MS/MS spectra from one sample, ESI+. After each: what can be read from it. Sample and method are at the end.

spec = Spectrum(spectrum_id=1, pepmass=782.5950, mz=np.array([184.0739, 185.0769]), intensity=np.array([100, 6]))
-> Tentative composition C43H86NNaO7P+. Another ion of the same compound would help confirm this. Elutes at 531 s.

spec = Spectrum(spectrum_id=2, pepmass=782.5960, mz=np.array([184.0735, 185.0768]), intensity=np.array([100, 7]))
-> Tentative composition C45H85NO7P+. Elutes at 534 s.
Peaks:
m/z 184.0735 C5H15NO4P+

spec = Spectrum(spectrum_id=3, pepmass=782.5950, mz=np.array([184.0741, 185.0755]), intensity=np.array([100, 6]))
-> Tentative composition C43H86NNaO7P+. Another ion of the same compound would help confirm this. Elutes at 535 s.

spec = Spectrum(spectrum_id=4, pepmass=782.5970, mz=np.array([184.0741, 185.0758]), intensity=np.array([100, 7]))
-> Tentative composition C45H85NO7P+. Elutes at 542 s.

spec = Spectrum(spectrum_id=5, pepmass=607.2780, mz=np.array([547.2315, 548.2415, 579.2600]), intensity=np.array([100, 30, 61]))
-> Likely siloxane background ion. This scan alone may not settle the call. Elutes at 543 s.

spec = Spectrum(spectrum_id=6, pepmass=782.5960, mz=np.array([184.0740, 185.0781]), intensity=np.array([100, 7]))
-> Tentative composition C43H86NNaO7P+. Elutes at 544 s.

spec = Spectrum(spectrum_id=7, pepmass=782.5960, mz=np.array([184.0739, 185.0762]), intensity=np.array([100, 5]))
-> Tentative composition C45H83NO7P+. Elutes at 551 s.

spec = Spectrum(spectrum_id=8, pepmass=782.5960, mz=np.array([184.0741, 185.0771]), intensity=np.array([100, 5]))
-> Tentative composition C45H83NO7P+. Elutes at 555 s.

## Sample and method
Species: Camellia sinensis
Run details: material: green tea
Title: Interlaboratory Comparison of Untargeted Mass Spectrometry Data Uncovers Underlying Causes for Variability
Tags: natural products, green tea, comparison
